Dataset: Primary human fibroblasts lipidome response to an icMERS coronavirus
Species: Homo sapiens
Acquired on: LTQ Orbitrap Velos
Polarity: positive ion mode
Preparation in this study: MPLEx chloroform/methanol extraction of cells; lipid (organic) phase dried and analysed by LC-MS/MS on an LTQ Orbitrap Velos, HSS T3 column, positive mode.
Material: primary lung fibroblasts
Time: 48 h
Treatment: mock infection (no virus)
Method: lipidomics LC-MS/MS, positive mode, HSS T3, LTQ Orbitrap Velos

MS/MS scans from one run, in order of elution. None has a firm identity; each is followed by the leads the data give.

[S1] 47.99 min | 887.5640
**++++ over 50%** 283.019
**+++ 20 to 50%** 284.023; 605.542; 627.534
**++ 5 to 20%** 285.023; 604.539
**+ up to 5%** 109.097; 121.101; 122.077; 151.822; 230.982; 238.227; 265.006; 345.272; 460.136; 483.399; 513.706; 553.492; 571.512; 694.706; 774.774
Composition C47H84O13P+; not identified further. A better scan would help confirm this.

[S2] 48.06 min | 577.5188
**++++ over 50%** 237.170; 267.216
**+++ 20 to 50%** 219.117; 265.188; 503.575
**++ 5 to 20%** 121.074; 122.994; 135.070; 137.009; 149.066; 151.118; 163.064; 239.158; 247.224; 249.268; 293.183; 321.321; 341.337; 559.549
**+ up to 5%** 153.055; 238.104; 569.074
Composition C37H69O4+; not identified further. A better scan would help confirm this.

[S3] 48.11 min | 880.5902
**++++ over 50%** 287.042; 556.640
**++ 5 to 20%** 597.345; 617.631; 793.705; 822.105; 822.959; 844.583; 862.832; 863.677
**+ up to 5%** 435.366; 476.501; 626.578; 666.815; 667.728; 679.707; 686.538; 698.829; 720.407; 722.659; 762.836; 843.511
Ion formula probably C45H87NO13P+.
Peak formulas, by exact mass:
  m/z 287.042 C14H9NO6+•

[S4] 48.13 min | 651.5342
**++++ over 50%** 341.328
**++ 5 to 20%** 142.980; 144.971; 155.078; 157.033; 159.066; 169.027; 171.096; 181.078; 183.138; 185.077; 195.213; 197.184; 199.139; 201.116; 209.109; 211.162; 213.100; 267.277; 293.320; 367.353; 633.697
Composition C43H71O4+; not identified further. A better scan would help confirm this. Much of the strong signal is not assigned to this ion.

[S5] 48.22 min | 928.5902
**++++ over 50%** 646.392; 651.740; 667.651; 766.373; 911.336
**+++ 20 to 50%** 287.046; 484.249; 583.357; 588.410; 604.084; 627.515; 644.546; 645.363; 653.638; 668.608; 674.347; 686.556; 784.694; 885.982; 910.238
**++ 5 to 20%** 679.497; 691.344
Ion formula probably C49H87NO13P+.

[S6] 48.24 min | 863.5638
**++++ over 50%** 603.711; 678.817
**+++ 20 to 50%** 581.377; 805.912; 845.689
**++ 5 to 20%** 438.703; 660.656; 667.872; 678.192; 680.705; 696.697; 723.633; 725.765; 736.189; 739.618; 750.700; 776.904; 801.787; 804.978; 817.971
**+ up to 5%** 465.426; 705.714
Ion formula probably C45H84O13P+. Another ion of the same compound would help confirm this. Much of the strong signal is not assigned to this ion.

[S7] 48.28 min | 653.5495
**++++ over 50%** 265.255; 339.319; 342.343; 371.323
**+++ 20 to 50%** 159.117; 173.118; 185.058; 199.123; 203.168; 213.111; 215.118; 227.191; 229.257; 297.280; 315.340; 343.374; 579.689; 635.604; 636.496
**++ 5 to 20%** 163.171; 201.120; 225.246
Composition C43H73O4+; not identified further. A better scan would help confirm this. Much of the strong signal is not assigned to this ion.

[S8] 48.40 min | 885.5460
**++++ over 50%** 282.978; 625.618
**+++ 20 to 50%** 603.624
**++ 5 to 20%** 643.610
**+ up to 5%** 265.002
Ion formula probably C45H83NaO13P+. A better scan would help confirm this.

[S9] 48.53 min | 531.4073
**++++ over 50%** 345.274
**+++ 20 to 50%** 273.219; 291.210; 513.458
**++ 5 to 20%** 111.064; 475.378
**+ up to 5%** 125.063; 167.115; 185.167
Ion formula probably C30H59O5S+. A better scan would help confirm this. Much of the strong signal is not assigned to this ion.

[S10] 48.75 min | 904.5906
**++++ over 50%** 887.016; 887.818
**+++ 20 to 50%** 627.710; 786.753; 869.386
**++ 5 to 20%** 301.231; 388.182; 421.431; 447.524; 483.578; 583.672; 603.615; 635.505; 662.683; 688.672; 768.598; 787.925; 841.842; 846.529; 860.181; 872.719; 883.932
Ion formula probably C47H87NO13P+. Much of the strong signal is not assigned to this ion.

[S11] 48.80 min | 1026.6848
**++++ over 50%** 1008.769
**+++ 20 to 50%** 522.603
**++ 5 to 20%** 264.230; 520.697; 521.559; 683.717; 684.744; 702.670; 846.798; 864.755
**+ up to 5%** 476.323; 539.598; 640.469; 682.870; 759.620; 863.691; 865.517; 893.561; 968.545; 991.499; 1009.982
Ion formula probably C52H98NO18+. What was isolated is the M+2 isotope of that ion.

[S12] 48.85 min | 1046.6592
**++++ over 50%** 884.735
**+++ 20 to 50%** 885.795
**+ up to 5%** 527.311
Ion formula probably C52H97NNaO18+. Another ion of the same compound would help confirm this.

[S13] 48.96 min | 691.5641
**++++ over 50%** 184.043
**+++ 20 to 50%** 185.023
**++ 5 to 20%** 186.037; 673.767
A weak lead: PE-Cer 36:1;O2, C38H77N2O6P, [M+H]+. What was isolated is the M+2 isotope of that ion.

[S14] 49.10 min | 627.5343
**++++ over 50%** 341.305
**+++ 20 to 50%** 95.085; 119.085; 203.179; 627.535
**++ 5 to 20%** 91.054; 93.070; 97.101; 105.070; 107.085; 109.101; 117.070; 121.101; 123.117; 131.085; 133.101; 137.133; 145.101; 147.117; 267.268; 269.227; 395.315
Ion formula probably C41H71O4+.
Peak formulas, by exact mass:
  m/z 91.054 C7H7+
  m/z 93.070 C7H9+
  m/z 95.085 C7H11+
  m/z 97.101 C7H13+
  m/z 105.070 C8H9+
  m/z 107.085 C8H11+
  m/z 109.101 C8H13+
  m/z 117.070 C9H9+
  m/z 119.085 C9H11+
  m/z 121.101 C9H13+
  m/z 123.117 C9H15+
  m/z 131.085 C10H11+
  m/z 133.101 C10H13+
  m/z 137.133 C10H17+
  m/z 145.101 C11H13+
  m/z 147.117 C11H15+
  m/z 203.179 C15H23+
  m/z 267.268 C18H35O+
  m/z 269.227 C20H29+
  m/z 341.305 C21H41O3+
  m/z 395.315 C24H43O4+
  m/z 627.535 C41H71O4+ (precursor)

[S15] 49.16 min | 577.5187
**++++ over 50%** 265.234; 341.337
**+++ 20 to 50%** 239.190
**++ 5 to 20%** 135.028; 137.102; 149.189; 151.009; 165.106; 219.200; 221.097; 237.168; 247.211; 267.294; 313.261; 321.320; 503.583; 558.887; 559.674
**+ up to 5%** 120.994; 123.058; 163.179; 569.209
Composition C37H69O4+; not identified further. A better scan would help confirm this. Much of the strong signal is not assigned to this ion.
